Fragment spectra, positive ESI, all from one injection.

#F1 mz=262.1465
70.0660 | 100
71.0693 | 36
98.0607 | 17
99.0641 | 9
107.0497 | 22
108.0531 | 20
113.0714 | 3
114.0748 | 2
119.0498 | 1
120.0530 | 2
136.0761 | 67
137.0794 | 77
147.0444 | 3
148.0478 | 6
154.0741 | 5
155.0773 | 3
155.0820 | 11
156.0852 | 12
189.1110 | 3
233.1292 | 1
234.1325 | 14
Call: Fragments with one fitting formula: 98.0607 C5H8NO+. tR 315 s.

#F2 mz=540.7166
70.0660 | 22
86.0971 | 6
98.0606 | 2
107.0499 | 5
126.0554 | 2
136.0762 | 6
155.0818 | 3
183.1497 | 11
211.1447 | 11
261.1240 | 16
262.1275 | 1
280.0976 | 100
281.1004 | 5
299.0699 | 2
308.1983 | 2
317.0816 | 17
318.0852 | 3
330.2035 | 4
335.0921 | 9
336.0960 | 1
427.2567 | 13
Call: Fragments with one fitting formula: 136.0762 C8H10NO+, 86.0971 C5H12N+. tR 316 s.

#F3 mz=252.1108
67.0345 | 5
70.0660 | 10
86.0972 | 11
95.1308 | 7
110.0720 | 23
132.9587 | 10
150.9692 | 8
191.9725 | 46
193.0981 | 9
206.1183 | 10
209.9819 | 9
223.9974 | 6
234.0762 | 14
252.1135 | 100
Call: Fragments with one fitting formula: 110.0720 C5H8N3+, 86.0972 C5H12N+. Commonly read as 110.0720 (histidine immonium), 86.0972 (leucine or isoleucine immonium), though other structures fit. tR 316 s.

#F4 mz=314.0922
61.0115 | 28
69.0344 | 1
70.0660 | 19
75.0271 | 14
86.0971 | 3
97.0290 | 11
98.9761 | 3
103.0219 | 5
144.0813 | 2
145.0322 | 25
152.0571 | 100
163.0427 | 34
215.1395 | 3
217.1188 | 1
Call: [M+H]+ of C11H15N5O4S, probably CSCC1OC(n2cnc3c(=O)[nH]c(N)nc32)C(O)C1O. Class: 5'-deoxyribonucleosides. Confidence 0.73. tR 318 s.
Candidates for C11H15N5O4S [M+H]+, with the chance of each: CSCC1OC(n2cnc3c(=O)[nH]c(N)nc32)C(O)C1O (0.73) | not listed (0.27)
Peaks: 163.0427 = C6H11O3S+ | 152.0571 = C5H6N5O+ protonated guanine | 145.0322 = C6H9O2S+ | 103.0219 = C4H7OS+ | 97.0290 = C5H5O2+ | 75.0271 = C3H7S+ | 70.0660 = C4H8N+ | 61.0115 = C2H5S+

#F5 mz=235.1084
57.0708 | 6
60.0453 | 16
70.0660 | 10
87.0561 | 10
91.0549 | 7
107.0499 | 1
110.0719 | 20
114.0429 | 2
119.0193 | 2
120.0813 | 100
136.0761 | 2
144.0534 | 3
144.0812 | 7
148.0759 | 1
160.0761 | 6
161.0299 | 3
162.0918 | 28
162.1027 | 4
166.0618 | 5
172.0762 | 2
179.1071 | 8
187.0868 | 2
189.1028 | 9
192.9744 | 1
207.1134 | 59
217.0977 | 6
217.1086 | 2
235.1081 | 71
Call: [M+H]+ of C12H14N2O3; a weak lead is CYCLO(-PHE-SER), O=C1NC(Cc2ccccc2)C(=O)NC1CO or something close to it. Class: Carboxylic acids and derivatives. Confidence 0.61. tR 318 s.
Candidates, with the chance of each: CYCLO(-PHE-SER), O=C1NC(Cc2ccccc2)C(=O)NC1CO as [M+H]+ (0.61) | Ser-phe, NC(CO)C(=O)NC(Cc1ccccc1)C(=O)O as [M+H-H2O]+ (0.06) | not listed (0.33)
Peaks: 235.1081 = C12H15N2O3+ precursor | 217.0977 = C12H13N2O2+ (H2O lost) | 207.1134 = C11H15N2O2+ (CO lost) | 189.1028 = C11H13N2O+ (CH2O2 lost) | 179.1071 = C11H15O2+ (CN2O lost) | 162.0918 = C10H12NO+ (C2H3NO2 lost) | 160.0761 = C10H10NO+ (C2H5NO2 lost) | 144.0812 = C10H10N+ (C2H5NO3 lost) | 120.0813 = C8H10N+ | 91.0549 = C7H7+ | 87.0561 = C3H7N2O+ | 70.0660 = C4H8N+ | 60.0453 = C2H6NO+ | 57.0708 = C4H9+

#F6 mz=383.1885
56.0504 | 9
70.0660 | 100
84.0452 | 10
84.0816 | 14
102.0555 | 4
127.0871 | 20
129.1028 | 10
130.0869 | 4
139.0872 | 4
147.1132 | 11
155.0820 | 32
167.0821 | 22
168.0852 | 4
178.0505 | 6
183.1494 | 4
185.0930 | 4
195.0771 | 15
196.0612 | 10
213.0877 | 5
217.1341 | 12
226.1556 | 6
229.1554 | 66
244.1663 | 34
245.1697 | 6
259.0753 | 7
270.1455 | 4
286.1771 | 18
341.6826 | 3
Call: Fragments with one fitting formula: 167.0821 C8H11N2O2+, 155.0820 C7H11N2O2+, 147.1132 C6H15N2O2+, 129.1028 C6H13N2O+, 127.0871 C6H11N2O+, 84.0452 C4H6NO+. tR 323 s.

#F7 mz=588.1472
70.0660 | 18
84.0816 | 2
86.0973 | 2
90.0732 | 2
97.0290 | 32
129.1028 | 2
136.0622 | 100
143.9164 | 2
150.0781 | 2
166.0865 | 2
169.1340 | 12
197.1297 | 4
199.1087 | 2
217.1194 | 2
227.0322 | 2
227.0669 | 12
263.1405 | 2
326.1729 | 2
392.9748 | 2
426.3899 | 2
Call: [M+H]+ of C20H26N7O12P; a weak lead is CC1(OP(=O)(O)OCC2OC(n3cnc4c(N)ncnc43)C(O)C2O)C(CO)OC(n2ccc(=O)[nH]c2=O)C1O or something close to it. Confidence 0.51. tR 324 s.
Peaks: 136.0622 = C5H6N5+ | 97.0290 = C5H5O2+ | 70.0660 = C4H8N+

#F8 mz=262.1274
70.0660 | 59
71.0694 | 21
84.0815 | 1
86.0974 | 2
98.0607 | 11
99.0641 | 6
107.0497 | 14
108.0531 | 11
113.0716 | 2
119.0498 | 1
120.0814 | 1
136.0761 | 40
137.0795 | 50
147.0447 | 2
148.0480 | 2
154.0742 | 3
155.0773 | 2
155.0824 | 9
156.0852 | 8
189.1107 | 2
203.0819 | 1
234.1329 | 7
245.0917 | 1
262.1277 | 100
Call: [M+H]+ of C14H16N2O3: cyclo(tyrosyl-prolyl), O=C1NC(Cc2ccc(O)cc2)C(=O)N2CCCC12, or an isomer much like it. Class: Carboxylic acids and derivatives. The selected precursor is its M+1 isotope peak. Confidence 0.93. tR 325 s.

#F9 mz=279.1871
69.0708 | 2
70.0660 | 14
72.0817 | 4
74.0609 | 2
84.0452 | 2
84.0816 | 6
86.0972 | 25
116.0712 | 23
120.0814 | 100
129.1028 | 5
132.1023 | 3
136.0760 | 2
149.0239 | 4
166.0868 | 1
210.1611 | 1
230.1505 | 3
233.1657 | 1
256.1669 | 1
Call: Fragments with one fitting formula: 129.1028 C6H13N2O+, 120.0814 C8H10N+, 116.0712 C5H10NO2+, 86.0972 C5H12N+. Commonly read as 120.0814 (phenylalanine immonium), 86.0972 (leucine or isoleucine immonium), though other structures fit. Formula candidates: C19H23N2+ (33% of fragment height). tR 326 s.

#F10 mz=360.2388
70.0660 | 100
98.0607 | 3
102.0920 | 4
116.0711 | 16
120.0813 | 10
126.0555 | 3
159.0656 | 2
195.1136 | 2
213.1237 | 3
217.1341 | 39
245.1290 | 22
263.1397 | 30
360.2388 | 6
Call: Fragments with one fitting formula: 120.0813 C8H10N+, 116.0711 C5H10NO2+. tR 327 s.

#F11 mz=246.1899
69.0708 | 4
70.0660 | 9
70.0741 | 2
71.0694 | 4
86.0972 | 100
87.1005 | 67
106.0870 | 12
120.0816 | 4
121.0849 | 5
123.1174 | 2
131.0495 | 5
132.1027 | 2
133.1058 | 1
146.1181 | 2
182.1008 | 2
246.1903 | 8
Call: [M+H]+ of C12H24N2O3; a weak lead is H-Leu-Ile-OH, CCC(C)C(NC(=O)C(N)CC(C)C)C(=O)O or something close to it. Class: Carboxylic acids and derivatives. The selected precursor is its M+1 isotope peak. Confidence 0.54. tR 329 s.

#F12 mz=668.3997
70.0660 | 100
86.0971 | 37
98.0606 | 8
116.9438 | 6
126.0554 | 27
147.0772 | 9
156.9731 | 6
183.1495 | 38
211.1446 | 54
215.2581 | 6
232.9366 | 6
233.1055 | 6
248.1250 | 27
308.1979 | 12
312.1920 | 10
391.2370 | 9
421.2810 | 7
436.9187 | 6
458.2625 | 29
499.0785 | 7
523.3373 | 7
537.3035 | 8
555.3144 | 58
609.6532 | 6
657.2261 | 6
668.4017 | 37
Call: [M+H]+ of C31H53N7O9; a weak lead is CCC(C)C(N)C(=O)N1CCCC1C(=O)N1CCCC1C(=O)NC(CC(C)C)C(=O)NC(C(=O)NC(CCC(N)=O)C(=O)O)C(C)O or something close to it. Class: Polypeptides. Confidence 0.52. tR 331 s.
Candidates for C31H53N7O9 [M+H]+, with the chance of each: CCC(C)C(N)C(=O)N1CCCC1C(=O)N1CCCC1C(=O)NC(CC(C)C)C(=O)NC(C(=O)NC(CCC(N)=O)C(=O)O)C(C)O (0.19) | not listed (0.81)
Peaks: 668.4017 = C31H54N7O9+ precursor | 555.3144 = C25H43N6O8+ | 523.3373 = C23H47N4O9+ | 458.2625 = C20H36N5O7+ | 421.2810 = C21H41O8+ | 308.1979 = C16H26N3O3+ | 248.1250 = C9H18N3O5+ | 211.1446 = C11H19N2O2+ | 183.1495 = C10H19N2O+ | 147.0772 = C5H11N2O3+ | 126.0554 = C6H8NO2+ | 98.0606 = C5H8NO+ | 86.0971 = C5H12N+ | 70.0660 = C4H8N+

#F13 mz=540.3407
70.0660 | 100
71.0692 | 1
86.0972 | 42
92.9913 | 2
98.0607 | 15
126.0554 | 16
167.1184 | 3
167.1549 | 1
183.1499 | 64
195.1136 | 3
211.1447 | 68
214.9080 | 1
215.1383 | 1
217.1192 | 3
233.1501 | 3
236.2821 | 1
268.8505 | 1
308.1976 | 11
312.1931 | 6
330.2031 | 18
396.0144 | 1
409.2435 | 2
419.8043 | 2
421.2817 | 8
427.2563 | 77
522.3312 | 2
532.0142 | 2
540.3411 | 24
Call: [M+H]+ of C26H45N5O7; a weak lead is CCC(C)C(N)C(=O)N1CCCC1C(=O)N1CCCC1C(=O)NC(CC(C)C)C(=O)NC(C(=O)O)C(C)O or something close to it. Class: Polypeptides. Confidence 0.52. tR 335 s.
Candidates for C26H45N5O7 [M+H]+, with the chance of each: CCC(C)C(N)C(=O)N1CCCC1C(=O)N1CCCC1C(=O)NC(CC(C)C)C(=O)NC(C(=O)O)C(C)O (0.28) | CCC(C)C(N)C(=O)N1CCCC1C(=O)N1CCCC1C(=O)NC(C(=O)NC(C(=O)O)C(C)O)C(C)CC (in silico) (0.03) | CC(C)CC(N)C(=O)N1CCCC1C(=O)N1CCCC1C(=O)NC(CC(C)C)C(=O)NC(C(=O)O)C(C)O (in silico) (0.03) | not listed (0.66)
Peaks: 540.3411 = C26H46N5O7+ precursor | 427.2563 = C20H35N4O6+ | 421.2817 = C22H37N4O4+ | 330.2031 = C15H28N3O5+ | 312.1931 = C15H26N3O4+ | 308.1976 = C16H26N3O3+ | 211.1447 = C11H19N2O2+ | 183.1499 = C10H19N2O+ | 126.0554 = C6H8NO2+ | 98.0607 = C5H8NO+ | 86.0972 = C5H12N+ | 70.0660 = C4H8N+

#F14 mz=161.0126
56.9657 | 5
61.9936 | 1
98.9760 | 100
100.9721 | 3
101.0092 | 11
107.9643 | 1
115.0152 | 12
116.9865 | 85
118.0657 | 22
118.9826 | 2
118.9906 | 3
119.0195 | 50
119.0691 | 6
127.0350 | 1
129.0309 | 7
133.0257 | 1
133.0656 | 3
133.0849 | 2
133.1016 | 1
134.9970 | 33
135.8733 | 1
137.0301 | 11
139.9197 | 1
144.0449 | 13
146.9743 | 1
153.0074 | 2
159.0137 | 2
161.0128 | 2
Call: Likely magnesium adduct ion: MgC4H9O3S+. Confidence 0.77. tR 338 s.

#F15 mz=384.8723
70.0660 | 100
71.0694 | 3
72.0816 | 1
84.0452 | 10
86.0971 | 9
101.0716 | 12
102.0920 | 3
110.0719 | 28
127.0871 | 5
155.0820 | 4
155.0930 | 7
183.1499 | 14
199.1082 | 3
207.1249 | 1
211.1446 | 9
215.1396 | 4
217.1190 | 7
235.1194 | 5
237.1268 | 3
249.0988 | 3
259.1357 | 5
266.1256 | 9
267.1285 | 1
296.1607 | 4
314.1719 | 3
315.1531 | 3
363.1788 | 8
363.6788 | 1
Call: Fragments with one fitting formula: 155.0930 C6H11N4O+, 110.0719 C5H8N3+, 101.0716 C4H9N2O+, 86.0971 C5H12N+, 84.0452 C4H6NO+. Commonly read as 110.0719 (histidine immonium), though other structures fit. tR 339 s.

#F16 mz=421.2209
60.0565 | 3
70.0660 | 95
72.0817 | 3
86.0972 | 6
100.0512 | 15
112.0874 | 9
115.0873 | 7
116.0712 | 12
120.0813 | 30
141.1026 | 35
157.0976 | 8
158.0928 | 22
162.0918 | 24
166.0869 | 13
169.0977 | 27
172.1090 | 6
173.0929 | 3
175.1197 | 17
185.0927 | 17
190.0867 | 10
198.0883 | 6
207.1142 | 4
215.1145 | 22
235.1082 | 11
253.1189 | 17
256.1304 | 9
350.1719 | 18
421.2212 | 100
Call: Fragments with one fitting formula: 172.1090 C7H14N3O2+, 169.0977 C8H13N2O2+, 166.0869 C9H12NO2+, 158.0928 C6H12N3O2+, 157.0976 C7H13N2O2+, 141.1026 C7H13N2O+, 120.0813 C8H10N+, 116.0712 C5H10NO2+, 115.0873 C5H11N2O+, 112.0874 C5H10N3+, 100.0512 C3H6N3O+, 86.0972 C5H12N+. Commonly read as 120.0813 (phenylalanine immonium), though other structures fit. tR 339 s.

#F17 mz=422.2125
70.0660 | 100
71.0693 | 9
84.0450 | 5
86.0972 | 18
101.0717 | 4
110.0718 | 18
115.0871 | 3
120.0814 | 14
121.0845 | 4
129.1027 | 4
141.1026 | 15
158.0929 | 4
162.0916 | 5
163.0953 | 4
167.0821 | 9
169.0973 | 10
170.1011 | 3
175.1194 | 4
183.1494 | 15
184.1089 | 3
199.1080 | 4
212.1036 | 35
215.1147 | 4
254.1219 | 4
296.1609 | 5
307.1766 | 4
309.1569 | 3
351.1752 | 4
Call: Likely formula C20H28N4O6 ([M+H]+, ion C20H29N4O6+). The selected precursor is its M+1 isotope peak. Confidence 0.84. tR 339 s.

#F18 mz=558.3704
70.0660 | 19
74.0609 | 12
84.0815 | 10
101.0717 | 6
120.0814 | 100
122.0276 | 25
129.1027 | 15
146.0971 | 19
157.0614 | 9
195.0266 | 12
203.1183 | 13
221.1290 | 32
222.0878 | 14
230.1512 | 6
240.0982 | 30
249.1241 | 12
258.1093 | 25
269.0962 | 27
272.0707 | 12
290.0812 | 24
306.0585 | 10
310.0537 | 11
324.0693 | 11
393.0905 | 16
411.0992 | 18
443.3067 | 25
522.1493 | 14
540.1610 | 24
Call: Fragments with one fitting formula: 157.0614 C6H9N2O3+, 146.0971 C10H12N+, 129.1027 C6H13N2O+, 120.0814 C8H10N+, 101.0717 C4H9N2O+, 84.0815 C5H10N+. Commonly read as 120.0814 (phenylalanine immonium), though other structures fit. tR 342 s.

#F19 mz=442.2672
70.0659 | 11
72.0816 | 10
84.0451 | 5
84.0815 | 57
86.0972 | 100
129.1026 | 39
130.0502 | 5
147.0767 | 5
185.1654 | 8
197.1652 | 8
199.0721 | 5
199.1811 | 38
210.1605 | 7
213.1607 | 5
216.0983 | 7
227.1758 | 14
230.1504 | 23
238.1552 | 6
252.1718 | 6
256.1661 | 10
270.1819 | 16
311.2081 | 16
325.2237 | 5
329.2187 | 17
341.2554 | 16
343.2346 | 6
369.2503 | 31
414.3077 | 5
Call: Best ion formula, uncertain: C20H36N5O6+. Confidence 0.63. tR 345 s.
Peaks: 369.2503 = C18H33N4O4+ (C2H3NO2 lost) | 343.2346 = C16H31N4O4+ (C4H5NO2 lost) | 341.2554 = C17H33N4O3+ | 329.2187 = C15H29N4O4+ | 325.2237 = C16H29N4O3+ | 311.2081 = C15H27N4O3+ | 270.1819 = C13H24N3O3+ | 256.1661 = C12H22N3O3+ | 252.1718 = C13H22N3O2+ | 238.1552 = C12H20N3O2+ | 230.1504 = C10H20N3O3+ | 227.1758 = C12H23N2O2+ | 216.0983 = C8H14N3O4+ | 213.1607 = C11H21N2O2+ | 210.1605 = C11H20N3O+ | 199.1811 = C11H23N2O+ | 199.0721 = C8H11N2O4+ | 197.1652 = C11H21N2O+ | 185.1654 = C10H21N2O+ | 147.0767 = C5H11N2O3+ | 130.0502 = C5H8NO3+ | 129.1026 = C6H13N2O+ | 86.0972 = C5H12N+ | 84.0815 = C5H10N+ | 84.0451 = C4H6NO+ | 72.0816 = C4H10N+ | 70.0659 = C4H8N+

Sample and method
Organism or sample type: Bacillus amyloliquefaciens
Instrument: Q Exactive
Preparation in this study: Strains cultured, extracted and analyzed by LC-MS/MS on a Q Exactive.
Strain: GZYCT-4
Title: Tiny Earth JGI strains Batch 1
